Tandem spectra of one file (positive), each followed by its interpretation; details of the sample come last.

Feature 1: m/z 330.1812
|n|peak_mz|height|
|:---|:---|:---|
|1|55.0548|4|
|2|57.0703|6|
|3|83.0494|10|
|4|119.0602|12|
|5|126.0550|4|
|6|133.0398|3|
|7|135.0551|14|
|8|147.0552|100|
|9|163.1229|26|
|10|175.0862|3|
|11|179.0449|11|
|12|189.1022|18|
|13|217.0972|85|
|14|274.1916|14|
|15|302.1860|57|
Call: Ion formula probably C18H24N3O3+. Estimated probability 0.60. Retention 7.4 min.
Ranked candidates for C18H25N3O4 [M+H-H2O]+: CCC(C)C(NC(=O)N1c2ccccc2NC(=O)C1C(C)C)C(=O)O: 0.18; CC(C)CC(NC(=O)N1c2ccccc2NC(=O)C1C(C)C)C(=O)O: 0.05; something else: 0.77
Assigned peaks: m/z 302.1860 C17H24N3O2+ (loss of CO); m/z 274.1916 C16H24N3O+ (loss of C2O2); m/z 217.0972 C12H13N2O2+; m/z 189.1022 C11H13N2O+; m/z 179.0449 C8H7N2O3+; m/z 163.1229 C10H15N2+; m/z 147.0552 C8H7N2O+; m/z 135.0551 C7H7N2O+; m/z 126.0550 C6H8NO2+; m/z 119.0602 C7H7N2+; m/z 83.0494 C5H7O+; m/z 57.0703 C4H9+

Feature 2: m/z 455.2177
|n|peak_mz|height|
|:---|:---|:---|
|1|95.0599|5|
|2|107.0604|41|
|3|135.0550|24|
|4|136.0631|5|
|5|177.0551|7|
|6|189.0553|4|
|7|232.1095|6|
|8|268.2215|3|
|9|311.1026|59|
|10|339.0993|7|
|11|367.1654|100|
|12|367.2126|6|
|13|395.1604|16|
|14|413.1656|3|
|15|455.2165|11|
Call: Ion formula probably C25H31N2O6+. Estimated probability 0.70. Retention 7.2 min.
Assigned peaks: m/z 455.2165 precursor; m/z 395.1604 C22H23N2O5+ (loss of C3H8O); m/z 367.1654 C21H23N2O4+ (loss of C4H8O2); m/z 311.1026 C17H15N2O4+; m/z 189.0553 C11H9O3+; m/z 177.0551 C10H9O3+; m/z 135.0550 C7H7N2O+; m/z 107.0604 C6H7N2+; m/z 95.0599 C5H7N2+

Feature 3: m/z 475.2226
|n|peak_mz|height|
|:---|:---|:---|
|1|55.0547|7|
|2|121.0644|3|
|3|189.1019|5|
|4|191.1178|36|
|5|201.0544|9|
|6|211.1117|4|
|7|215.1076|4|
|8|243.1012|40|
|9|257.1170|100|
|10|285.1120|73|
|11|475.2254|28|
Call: [M+H]+ of C28H30N2O5; best candidate, uncertain: C=C(C)COc1ccc2c(C)c(CCC(=O)N3CC4CC(C3)c3cccc(=O)n3C4)c(=O)oc2c1. Likely class: Lupin alkaloids. Estimated probability 0.63. Retention 7.3 min.
Ranked candidates for C28H30N2O5 [M+H]+: C=C(C)COc1ccc2c(C)c(CCC(=O)N3CC4CC(C3)c3cccc(=O)n3C4)c(=O)oc2c1: 0.63; something else: 0.37
Assigned peaks: m/z 475.2254 precursor; m/z 285.1120 C17H17O4+; m/z 257.1170 C16H17O3+; m/z 243.1012 C15H15O3+; m/z 211.1117 C15H15O+; m/z 201.0544 C12H9O3+; m/z 191.1178 C11H15N2O+; m/z 189.1019 C11H13N2O+; m/z 55.0547 C4H7+

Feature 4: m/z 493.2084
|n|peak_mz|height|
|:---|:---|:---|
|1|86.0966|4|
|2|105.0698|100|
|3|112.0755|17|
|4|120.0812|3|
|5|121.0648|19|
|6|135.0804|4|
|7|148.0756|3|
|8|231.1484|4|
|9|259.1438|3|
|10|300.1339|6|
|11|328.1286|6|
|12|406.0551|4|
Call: Candidate ion formulas, none certain: C26H29N4O6+ 0.60. The first would be C26H28N4O6 as [M+H]+. Assuming C26H29N4O6+: peaks explained: 328.1286 C17H18N3O4+, 300.1339 C16H18N3O3+, 121.0648 C8H9O+, 112.0755 C6H10NO+, 105.0698 C8H9+. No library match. Retention 6.7 min.

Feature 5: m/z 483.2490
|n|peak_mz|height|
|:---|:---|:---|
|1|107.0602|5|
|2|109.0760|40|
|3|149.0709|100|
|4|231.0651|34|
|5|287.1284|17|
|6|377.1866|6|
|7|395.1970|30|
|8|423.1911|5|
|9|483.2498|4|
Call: Candidate ion formulas, none certain: C27H35N2O6+ 0.86. The first would be C27H34N2O6 as [M+H]+. Assuming C27H35N2O6+: peaks explained: 423.1911 C24H27N2O5+, 395.1970 C23H27N2O4+, 377.1866 C23H25N2O3+, 287.1284 C17H19O4+, 231.0651 C13H11O4+, 149.0709 C8H9N2O+, 109.0760 C6H9N2+, 107.0602 C6H7N2+. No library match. Retention 7.2 min.

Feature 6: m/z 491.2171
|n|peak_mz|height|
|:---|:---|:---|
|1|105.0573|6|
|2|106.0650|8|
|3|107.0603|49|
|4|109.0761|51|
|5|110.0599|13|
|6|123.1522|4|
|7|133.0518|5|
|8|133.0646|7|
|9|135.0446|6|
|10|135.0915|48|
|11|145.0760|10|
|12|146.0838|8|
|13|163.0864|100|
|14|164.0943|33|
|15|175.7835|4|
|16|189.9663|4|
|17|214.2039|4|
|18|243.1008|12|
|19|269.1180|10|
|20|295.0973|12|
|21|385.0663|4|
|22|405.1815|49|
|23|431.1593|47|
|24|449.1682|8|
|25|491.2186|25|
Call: Fragments with one fitting formula: 145.0760 C9H9N2+, 135.0915 C8H11N2+, 110.0599 C6H8NO+, 109.0761 C6H9N2+, 107.0603 C6H7N2+, 106.0650 C7H8N+. Candidate ion formulas, none certain: C28H31N2O6+ 0.22. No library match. Retention 7.0 min.

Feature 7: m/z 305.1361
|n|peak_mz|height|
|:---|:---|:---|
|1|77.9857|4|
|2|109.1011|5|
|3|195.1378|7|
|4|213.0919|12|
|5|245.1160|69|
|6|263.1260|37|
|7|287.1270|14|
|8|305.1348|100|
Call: Ion C15H22NaO5+, likely [M+Na]+ of C15H22O5; structure open. Retention 6.7 min.

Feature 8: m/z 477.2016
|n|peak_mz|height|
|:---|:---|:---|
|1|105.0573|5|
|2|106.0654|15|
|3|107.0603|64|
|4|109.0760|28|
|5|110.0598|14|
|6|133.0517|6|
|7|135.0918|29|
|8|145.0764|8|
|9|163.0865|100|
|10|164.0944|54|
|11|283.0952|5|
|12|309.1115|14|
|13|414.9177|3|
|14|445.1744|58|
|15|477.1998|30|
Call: Precursor loses CH4O to 445.1744. Candidate ion formulas, none certain: C27H29N2O6+ 0.60. The first would be C27H28N2O6 as [M+H]+. Assuming C27H29N2O6+: assigned ions: 445.1744 C26H25N2O5+, 309.1115 C19H17O4+, 163.0865 C9H11N2O+, 145.0764 C9H9N2+, 135.0918 C8H11N2+, 110.0598 C6H8NO+, 109.0760 C6H9N2+, 107.0603 C6H7N2+, 106.0654 C7H8N+. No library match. Retention 6.9 min.

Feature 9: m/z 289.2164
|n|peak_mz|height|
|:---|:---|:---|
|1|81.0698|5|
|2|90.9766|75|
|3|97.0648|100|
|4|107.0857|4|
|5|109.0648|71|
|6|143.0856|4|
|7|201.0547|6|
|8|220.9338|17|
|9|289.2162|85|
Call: Likely Testosterone, CC12CCC(=O)C=C1CCC1C2CCC2(C)C(O)CCC12 (C19H28O2, [M+H]+). Likely class: Steroids and steroid derivatives. Estimated probability 0.73. Retention 7.0 min.
Ranked candidates for C19H28O2 [M+H]+: Testosterone, CC12CCC(=O)C=C1CCC1C2CCC2(C)C(O)CCC12: 0.73; CC12CCC(=O)C=C1CCC1C3CCCC3(CO)CCC12: 0.04; Benorterone, CC12CCC(=O)C=C1CC1C2CCC2(C)C1CCC2(C)O: 0.03; something else: 0.20
Assigned peaks: m/z 289.2162 precursor; m/z 143.0856 C11H11+; m/z 109.0648 C7H9O+; m/z 107.0857 C8H11+; m/z 97.0648 C6H9O+; m/z 81.0698 C6H9+

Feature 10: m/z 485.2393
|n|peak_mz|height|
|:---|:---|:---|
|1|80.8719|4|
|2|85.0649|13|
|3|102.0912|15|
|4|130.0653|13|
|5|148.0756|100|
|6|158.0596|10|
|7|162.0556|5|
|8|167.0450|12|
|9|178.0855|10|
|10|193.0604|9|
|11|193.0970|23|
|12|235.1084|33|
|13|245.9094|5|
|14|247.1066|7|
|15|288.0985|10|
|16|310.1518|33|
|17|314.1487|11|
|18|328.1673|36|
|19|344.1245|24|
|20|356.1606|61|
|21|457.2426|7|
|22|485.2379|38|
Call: Fragments with one fitting formula: 158.0596 C10H8NO+, 130.0653 C9H8N+, 102.0912 C5H12NO+, 85.0649 C5H9O+. No confident formula. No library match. Retention 7.1 min.

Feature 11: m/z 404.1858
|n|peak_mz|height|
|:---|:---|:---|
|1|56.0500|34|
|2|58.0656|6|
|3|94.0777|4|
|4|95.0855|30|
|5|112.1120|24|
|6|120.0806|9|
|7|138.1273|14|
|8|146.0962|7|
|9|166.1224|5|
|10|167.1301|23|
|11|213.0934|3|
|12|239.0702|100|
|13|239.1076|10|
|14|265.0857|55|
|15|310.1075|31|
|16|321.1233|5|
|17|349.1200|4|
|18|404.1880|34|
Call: Fragments with one fitting formula: 166.1224 C10H16NO+, 146.0962 C10H12N+, 138.1273 C9H16N+, 120.0806 C8H10N+, 112.1120 C7H14N+, 95.0855 C7H11+. No confident formula. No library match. Retention 7.4 min.

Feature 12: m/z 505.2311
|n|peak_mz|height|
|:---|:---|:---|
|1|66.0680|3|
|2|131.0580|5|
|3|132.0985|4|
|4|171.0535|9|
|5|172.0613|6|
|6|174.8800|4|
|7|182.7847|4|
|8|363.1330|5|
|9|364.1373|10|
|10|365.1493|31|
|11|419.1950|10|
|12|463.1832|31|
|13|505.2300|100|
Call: Precursor loses C3H6 to 463.1832. Fragments with one fitting formula: 172.0613 C8H6N5+. No confident formula. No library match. Retention 7.2 min.

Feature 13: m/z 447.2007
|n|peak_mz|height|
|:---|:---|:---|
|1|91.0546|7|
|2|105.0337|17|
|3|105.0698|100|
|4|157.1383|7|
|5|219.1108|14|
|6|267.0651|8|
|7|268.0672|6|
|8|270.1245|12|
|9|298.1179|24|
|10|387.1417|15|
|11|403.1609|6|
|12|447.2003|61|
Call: Fragments with one fitting formula: 105.0698 C8H9+, 91.0546 C7H7+. No confident formula. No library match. Retention 7.3 min.

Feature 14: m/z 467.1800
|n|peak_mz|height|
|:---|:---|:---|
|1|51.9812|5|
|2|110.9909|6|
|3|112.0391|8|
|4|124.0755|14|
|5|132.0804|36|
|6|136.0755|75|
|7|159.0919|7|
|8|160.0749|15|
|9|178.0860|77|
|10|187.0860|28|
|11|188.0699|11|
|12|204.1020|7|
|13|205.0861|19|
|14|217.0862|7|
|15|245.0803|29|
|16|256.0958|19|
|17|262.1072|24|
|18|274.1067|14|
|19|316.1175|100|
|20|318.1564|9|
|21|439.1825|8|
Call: Fragments with one fitting formula: 159.0919 C10H11N2+, 136.0755 C8H10NO+, 132.0804 C9H10N+, 124.0755 C7H10NO+, 112.0391 C5H6NO2+. Possible markers: 136.0755 (tyrosine immonium). No confident formula. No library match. Retention 6.8 min.

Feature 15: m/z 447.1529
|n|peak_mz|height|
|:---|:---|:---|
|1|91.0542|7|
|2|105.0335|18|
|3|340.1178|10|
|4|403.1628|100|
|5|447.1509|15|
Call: Precursor loses CO2 to 403.1628. Fragments with one fitting formula: 91.0542 C7H7+. Candidate ion formulas, none certain: C23H24N2NaO6+ 0.22. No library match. Retention 7.2 min.

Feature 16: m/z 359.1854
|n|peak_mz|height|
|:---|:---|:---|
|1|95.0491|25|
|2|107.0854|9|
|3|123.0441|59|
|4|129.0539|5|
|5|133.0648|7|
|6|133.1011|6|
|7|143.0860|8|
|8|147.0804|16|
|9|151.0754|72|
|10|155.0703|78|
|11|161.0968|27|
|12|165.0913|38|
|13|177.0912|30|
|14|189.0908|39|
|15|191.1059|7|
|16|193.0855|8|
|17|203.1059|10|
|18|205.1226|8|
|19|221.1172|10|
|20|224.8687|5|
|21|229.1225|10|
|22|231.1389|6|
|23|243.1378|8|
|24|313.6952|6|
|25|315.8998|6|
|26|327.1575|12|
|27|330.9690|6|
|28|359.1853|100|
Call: [M+H]+ of C21H26O5; best candidate, uncertain: C=CCC12CC(OC)C(=O)C=C1OC(c1ccc(OC)c(OC)c1)C2C. Likely class: Benzene and substituted derivatives. Estimated probability 0.59. Retention 7.2 min.
Ranked candidates for C21H26O5 [M+H]+: C=CCC12CC(OC)C(=O)C=C1OC(c1ccc(OC)c(OC)c1)C2C: 0.59; Kadsurenin C, C=CCC1=CC2(OC)C(C)C(c3ccc(OC)c(OC)c3)C(C1=O)C2O: 0.04; something else: 0.37
Assigned peaks: m/z 359.1853 precursor; m/z 243.1378 C16H19O2+; m/z 229.1225 C15H17O2+; m/z 221.1172 C13H17O3+; m/z 205.1226 C13H17O2+; m/z 203.1059 C13H15O2+; m/z 193.0855 C11H13O3+; m/z 191.1059 C12H15O2+; m/z 189.0908 C12H13O2+; m/z 177.0912 C11H13O2+; m/z 165.0913 C10H13O2+; m/z 161.0968 C11H13O+; m/z 155.0703 C8H11O3+; m/z 151.0754 C9H11O2+; m/z 147.0804 C10H11O+; m/z 143.0860 C11H11+; m/z 133.1011 C10H13+; m/z 133.0648 C9H9O+; m/z 129.0539 C6H9O3+; m/z 123.0441 C7H7O2+; m/z 107.0854 C8H11+; m/z 95.0491 C6H7O+

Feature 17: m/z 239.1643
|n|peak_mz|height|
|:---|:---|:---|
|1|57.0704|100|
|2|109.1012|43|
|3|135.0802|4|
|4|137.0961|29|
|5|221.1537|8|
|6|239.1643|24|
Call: Ion C14H23O3+, likely [M+H]+ of C14H22O3; structure open. Estimated probability 0.76. Retention 7.2 min.
Ranked candidates for C14H22O3 [M+H]+: CC(C)(C)C(=O)C12CCC(C)(C(=O)O1)C2(C)C: 0.35; something else: 0.65
Assigned peaks: m/z 239.1643 precursor; m/z 221.1537 C14H21O2+ (loss of H2O); m/z 137.0961 C9H13O+; m/z 135.0802 C9H11O+; m/z 109.1012 C8H13+; m/z 57.0704 C4H9+

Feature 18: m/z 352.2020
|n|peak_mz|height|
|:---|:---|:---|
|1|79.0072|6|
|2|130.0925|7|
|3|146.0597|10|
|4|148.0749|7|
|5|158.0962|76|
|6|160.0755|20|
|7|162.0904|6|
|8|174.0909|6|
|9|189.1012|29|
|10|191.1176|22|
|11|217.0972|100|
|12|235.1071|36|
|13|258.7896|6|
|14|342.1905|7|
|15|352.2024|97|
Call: [M+H]+ of C21H25N3O2; probably CC(C)c1ccc(NC(=O)N2CC3CC(C2)c2cccc(=O)n2C3)cc1 or a near isomer. Likely class: Lupin alkaloids. Estimated probability 0.78. Retention 6.9 min.
Ranked candidates for C21H25N3O2 [M+H]+: CC(C)c1ccc(NC(=O)N2CC3CC(C2)c2cccc(=O)n2C3)cc1: 0.10; CCCc1ccc(NC(=O)N2CC3CC(C2)c2cccc(=O)n2C3)cc1 (in silico): 0.03; something else: 0.87
Assigned peaks: m/z 352.2024 precursor; m/z 217.0972 C12H13N2O2+; m/z 191.1176 C11H15N2O+; m/z 189.1012 C11H13N2O+; m/z 174.0909 C11H12NO+; m/z 162.0904 C10H12NO+; m/z 160.0755 C10H10NO+; m/z 158.0962 C11H12N+; m/z 148.0749 C9H10NO+; m/z 146.0597 C9H8NO+

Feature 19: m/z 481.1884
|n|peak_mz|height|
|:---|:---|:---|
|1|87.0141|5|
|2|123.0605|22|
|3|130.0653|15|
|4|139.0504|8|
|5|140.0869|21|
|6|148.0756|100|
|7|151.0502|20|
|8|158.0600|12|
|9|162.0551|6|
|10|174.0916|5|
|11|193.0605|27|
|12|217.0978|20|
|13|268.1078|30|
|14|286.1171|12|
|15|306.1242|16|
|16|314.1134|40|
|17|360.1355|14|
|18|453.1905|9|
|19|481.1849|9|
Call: Fragments with one fitting formula: 139.0504 C6H7N2O2+, 130.0653 C9H8N+. Possible markers: 130.0653 (indole methylene). No confident formula. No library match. Retention 7.1 min.

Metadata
Acquired on: Q Exactive
Preparation in this study: Natural product library mixture, with and without UV exposure, analysed by LC-MS on a Q Exactive.
Study design: A mixture of natural products from an NIH library was exposed to UV light and compared with the unexposed mixture. Acetonitrile solvent blanks were run alongside. The aim is to track photochemical transformation of the compounds.
Material: natural products mixture
Treatment: UV light exposure
Project: NIH Natural products mixture exposed to UV light
MassIVE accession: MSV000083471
